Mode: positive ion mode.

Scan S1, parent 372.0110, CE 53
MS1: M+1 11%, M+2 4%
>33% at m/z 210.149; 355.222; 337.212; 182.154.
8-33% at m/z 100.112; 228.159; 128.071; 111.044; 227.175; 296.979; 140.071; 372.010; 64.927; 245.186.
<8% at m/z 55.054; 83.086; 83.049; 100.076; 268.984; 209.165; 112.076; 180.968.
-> Small ions: 140.071 C7H10NO2+, 128.071 C6H10NO2+, 111.044 C6H7O2+, 100.112 C6H14N+, 100.076 C5H10NO+, 83.086 C6H11+, 83.049 C5H7O+, 55.054 C4H7+. No formula scored well. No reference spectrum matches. Eluted at 18.5 min.

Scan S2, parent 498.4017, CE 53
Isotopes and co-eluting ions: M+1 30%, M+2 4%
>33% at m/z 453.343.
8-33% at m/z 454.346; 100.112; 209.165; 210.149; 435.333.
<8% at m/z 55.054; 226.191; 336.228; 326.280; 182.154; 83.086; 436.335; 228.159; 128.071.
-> Neutral losses: C2H7N to 453.343. Small ions: 100.112 C6H14N+, 55.054 C4H7+. No formula scored well. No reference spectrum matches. Eluted at 18.5 min.

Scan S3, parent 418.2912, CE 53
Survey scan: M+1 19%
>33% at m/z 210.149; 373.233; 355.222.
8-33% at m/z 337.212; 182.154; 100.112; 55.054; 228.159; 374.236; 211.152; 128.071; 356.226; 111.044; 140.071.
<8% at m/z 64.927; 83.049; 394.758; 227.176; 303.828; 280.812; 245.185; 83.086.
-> Neutral losses: C2H7N to 373.233. Tentative formulas, best first: C20H40N3O6+ 0.71. Top candidate: [M+H]+ of C20H39N3O6. Under C20H40N3O6+: assigned ions: 373.233 C18H33N2O6+, 355.222 C18H31N2O5+, 337.212 C18H29N2O4+, 228.159 C12H22NO3+, 227.176 C12H23N2O2+, 210.149 C12H20NO2+, 182.154 C11H20NO+, 140.071 C7H10NO2+, 128.071 C6H10NO2+, 111.044 C6H7O2+, 100.112 C6H14N+, 83.086 C6H11+, 83.049 C5H7O+, 55.054 C4H7+. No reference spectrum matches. Eluted at 18.5 min.

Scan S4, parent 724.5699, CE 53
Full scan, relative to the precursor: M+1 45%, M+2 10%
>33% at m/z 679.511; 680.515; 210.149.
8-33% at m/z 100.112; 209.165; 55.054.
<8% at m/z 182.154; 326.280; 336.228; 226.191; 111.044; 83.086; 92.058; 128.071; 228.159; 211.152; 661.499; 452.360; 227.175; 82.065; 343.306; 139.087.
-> Small ions: 100.112 C6H14N+, 55.054 C4H7+. No formula scored well. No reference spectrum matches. Eluted at 18.5 min.

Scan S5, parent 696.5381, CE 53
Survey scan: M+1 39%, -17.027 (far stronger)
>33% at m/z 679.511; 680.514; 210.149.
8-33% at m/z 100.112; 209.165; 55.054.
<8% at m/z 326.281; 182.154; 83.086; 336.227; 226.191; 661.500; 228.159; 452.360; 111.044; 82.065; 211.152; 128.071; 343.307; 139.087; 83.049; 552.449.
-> [M+NH4]+ of C36H66N6O6; a weak lead is O=C1CCCCC(=O)NCCCCCCNC(=O)CCCCC(=O)NCCCCCCNC(=O)CCCCC(=O)NCCCCCCN1 or something close to it. Eluted at 18.5 min.
Structure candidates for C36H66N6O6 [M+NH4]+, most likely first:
O=C1CCCCC(=O)NCCCCCCNC(=O)CCCCC(=O)NCCCCCCNC(=O)CCCCC(=O)NCCCCCCN1: 0.36
something else: 0.64
Assigned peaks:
55.054 = C4H7+
83.086 = C6H11+
100.112 = C6H14N+
182.154 = C11H20NO+
209.165 = C12H21N2O+
210.149 = C12H20NO2+
226.191 = C12H24N3O+
326.281 = C18H36N3O2+
661.500 = C36H65N6O5+ loss of H2O + NH3
679.511 = C36H67N6O6+ loss of NH3

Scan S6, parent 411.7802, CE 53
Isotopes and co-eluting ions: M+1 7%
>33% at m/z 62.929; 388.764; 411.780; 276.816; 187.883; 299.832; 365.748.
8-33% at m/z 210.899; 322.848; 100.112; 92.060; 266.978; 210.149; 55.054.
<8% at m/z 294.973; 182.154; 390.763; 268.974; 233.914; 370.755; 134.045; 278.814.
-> Reads as inorganic or metal-containing ion. Eluted at 18.5 min.

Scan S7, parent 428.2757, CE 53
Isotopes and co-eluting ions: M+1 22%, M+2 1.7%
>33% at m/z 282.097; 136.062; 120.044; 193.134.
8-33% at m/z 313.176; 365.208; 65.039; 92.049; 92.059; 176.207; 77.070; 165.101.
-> Composition C21H38N3O6+; not identified further. Another ion of the same compound would help confirm this. Eluted at 18.6 min.

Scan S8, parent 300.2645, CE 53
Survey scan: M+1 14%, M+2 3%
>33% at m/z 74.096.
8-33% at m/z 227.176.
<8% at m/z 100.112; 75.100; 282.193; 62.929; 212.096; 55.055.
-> Tentative formulas, best first: C16H34N3O2+ 0.79. Top candidate: [M+H]+ of C16H33N3O2. Under C16H34N3O2+: main product ions: 227.176 C12H23N2O2+, 100.112 C6H14N+, 74.096 C4H12N+. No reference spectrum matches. Eluted at 18.6 min.

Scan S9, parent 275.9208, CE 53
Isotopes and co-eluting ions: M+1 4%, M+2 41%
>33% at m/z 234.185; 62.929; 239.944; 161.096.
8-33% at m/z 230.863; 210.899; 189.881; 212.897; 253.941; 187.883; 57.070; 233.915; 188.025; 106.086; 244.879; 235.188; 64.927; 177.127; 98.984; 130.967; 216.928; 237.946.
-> Reads as inorganic or metal-containing ion. Eluted at 18.6 min.

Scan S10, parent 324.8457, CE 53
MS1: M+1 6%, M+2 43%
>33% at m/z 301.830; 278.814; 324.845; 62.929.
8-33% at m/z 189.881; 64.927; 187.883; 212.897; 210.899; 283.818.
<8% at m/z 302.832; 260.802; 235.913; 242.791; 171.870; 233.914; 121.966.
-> Reads as inorganic or metal-containing ion. Eluted at 18.6 min.

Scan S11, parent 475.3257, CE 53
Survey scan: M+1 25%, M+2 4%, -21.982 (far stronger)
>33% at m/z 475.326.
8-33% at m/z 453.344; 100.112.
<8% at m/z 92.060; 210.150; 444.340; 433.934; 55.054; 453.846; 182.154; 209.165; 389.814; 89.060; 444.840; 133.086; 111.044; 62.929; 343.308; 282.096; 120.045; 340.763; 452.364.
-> Small ions: 133.086 C6H13O3+, 111.044 C6H7O2+, 100.112 C6H14N+, 89.060 C4H9O2+, 55.054 C4H7+. No formula scored well. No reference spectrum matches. Eluted at 18.6 min.

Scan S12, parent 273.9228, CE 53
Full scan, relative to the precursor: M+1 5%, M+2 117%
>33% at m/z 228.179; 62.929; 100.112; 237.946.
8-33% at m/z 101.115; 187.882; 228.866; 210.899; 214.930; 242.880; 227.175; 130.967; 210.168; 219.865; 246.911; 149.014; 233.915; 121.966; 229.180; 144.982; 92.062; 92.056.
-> Reads as inorganic or metal-containing ion. Eluted at 18.6 min.

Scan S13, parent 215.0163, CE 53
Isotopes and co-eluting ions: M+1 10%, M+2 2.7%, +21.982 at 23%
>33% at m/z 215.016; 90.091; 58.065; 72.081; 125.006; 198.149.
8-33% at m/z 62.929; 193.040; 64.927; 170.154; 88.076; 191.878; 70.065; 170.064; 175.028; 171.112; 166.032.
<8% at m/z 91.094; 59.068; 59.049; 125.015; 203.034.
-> Small ions: 59.049 C3H7O+. No formula scored well. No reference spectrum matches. Eluted at 18.6 min.

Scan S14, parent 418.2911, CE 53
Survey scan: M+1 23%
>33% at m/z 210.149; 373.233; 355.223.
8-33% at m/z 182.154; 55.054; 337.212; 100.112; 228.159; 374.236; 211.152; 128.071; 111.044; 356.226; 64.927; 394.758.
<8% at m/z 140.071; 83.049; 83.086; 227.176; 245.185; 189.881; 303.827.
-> Neutral losses: C2H7N to 373.233. Tentative formulas, best first: C20H40N3O6+ 0.67. Top candidate: [M+H]+ of C20H39N3O6. Under C20H40N3O6+: assigned ions: 373.233 C18H33N2O6+, 355.223 C18H31N2O5+, 337.212 C18H29N2O4+, 228.159 C12H22NO3+, 227.176 C12H23N2O2+, 210.149 C12H20NO2+, 182.154 C11H20NO+, 140.071 C7H10NO2+, 128.071 C6H10NO2+, 111.044 C6H7O2+, 100.112 C6H14N+, 83.086 C6H11+, 83.049 C5H7O+, 55.054 C4H7+. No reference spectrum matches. Eluted at 18.7 min.

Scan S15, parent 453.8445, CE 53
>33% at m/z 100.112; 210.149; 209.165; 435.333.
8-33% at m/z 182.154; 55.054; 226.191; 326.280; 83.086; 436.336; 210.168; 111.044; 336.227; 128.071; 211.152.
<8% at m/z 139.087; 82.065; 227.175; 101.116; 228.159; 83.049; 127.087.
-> Small ions: 139.087 C7H11N2O+, 128.071 C6H10NO2+, 111.044 C6H7O2+, 100.112 C6H14N+, 83.086 C6H11+, 82.065 C5H8N+, 55.054 C4H7+. No formula scored well. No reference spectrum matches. The spectrum may be mixed. Eluted at 18.7 min.

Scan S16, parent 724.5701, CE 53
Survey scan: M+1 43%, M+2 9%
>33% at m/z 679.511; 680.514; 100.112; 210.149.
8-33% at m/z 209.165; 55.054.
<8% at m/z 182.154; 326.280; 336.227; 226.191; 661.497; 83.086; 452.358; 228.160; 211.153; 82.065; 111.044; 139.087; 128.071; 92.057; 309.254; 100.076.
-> Small ions: 100.112 C6H14N+, 55.054 C4H7+. No formula scored well. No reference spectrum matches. Eluted at 18.7 min.

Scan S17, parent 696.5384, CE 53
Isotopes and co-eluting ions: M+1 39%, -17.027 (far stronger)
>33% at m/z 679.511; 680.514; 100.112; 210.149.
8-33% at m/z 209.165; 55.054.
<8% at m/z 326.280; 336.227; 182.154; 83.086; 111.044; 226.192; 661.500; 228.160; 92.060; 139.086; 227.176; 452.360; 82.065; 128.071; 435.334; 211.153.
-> [M+NH4]+ of C36H66N6O6; a weak lead is O=C1CCCCC(=O)NCCCCCCNC(=O)CCCCC(=O)NCCCCCCNC(=O)CCCCC(=O)NCCCCCCN1 or something close to it. Eluted at 18.7 min.
Structure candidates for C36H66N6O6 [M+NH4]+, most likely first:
O=C1CCCCC(=O)NCCCCCCNC(=O)CCCCC(=O)NCCCCCCNC(=O)CCCCC(=O)NCCCCCCN1: 0.36
something else: 0.64
Assigned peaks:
55.054 = C4H7+
83.086 = C6H11+
100.112 = C6H14N+
111.044 = C6H7O2+
182.154 = C11H20NO+
209.165 = C12H21N2O+
210.149 = C12H20NO2+
226.192 = C12H24N3O+
326.280 = C18H36N3O2+
679.511 = C36H67N6O6+ loss of NH3

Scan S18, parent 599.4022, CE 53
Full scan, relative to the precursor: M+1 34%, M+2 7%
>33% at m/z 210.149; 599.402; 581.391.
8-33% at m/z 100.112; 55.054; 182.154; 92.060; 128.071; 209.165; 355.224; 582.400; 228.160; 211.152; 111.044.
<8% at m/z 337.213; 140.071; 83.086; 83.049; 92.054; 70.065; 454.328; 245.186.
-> Small ions: 140.071 C7H10NO2+, 128.071 C6H10NO2+, 111.044 C6H7O2+, 100.112 C6H14N+, 83.086 C6H11+, 83.049 C5H7O+, 55.054 C4H7+. Tentative formulas, best first: C30H55N4O8+ 0.09. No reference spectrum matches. Eluted at 18.7 min.

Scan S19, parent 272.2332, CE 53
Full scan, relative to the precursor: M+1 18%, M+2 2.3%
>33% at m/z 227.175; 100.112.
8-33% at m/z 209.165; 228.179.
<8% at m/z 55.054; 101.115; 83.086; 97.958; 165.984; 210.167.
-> Neutral losses: C2H7N to 227.175. Tentative formulas, best first: C14H30N3O2+ 0.77. Top candidate: [M+H]+ of C14H29N3O2. Under C14H30N3O2+: fragments: 227.175 C12H23N2O2+, 209.165 C12H21N2O+, 100.112 C6H14N+, 55.054 C4H7+. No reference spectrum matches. Eluted at 18.8 min.

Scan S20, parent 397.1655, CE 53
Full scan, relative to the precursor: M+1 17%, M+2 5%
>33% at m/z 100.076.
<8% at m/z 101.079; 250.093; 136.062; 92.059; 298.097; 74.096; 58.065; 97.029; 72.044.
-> [M]+ of C16H25N6O4S, probably CC(=O)NCCC[S+](C)CC1OC(n2cnc3c(N)ncnc32)C(O)C1O. Eluted at 18.8 min.
Structure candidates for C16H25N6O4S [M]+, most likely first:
CC(=O)NCCC[S+](C)CC1OC(n2cnc3c(N)ncnc32)C(O)C1O: 0.76
something else: 0.24
Assigned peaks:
100.076 = C5H10NO+ from *CCCNC(C)=O
136.062 = C5H6N5+ protonated adenine
250.093 = C10H12N5O3+ from *CC1OC(n2cnc3c(N)ncnc32)C(O)C1O

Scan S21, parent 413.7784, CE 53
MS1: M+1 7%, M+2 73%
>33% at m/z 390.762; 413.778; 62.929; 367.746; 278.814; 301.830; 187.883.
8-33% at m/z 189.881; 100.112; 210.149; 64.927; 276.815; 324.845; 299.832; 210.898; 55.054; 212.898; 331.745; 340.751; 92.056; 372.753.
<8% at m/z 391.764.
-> Reads as inorganic or metal-containing ion. Eluted at 18.8 min.

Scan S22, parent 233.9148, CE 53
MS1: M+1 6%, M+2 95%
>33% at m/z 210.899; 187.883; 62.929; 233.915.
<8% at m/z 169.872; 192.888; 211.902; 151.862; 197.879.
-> Reads as inorganic or metal-containing ion. Eluted at 18.8 min.

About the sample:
Instrument: Thermo Q Exactive Orbitrap
Sample metadata: method: MS/MS positive mode; run type: pooled QC; chromatography: HILIC; SeQuant ZIC-pHILIC (150 x 4.2 mm, 5 um); material: Cultured cells
Dataset: Chemoresistant Cancer Cell Lines are Characterized by Migratory, Amino Acid Metabolism, Protein Catabolism and IFN1 Signalling Perturbations
Accession: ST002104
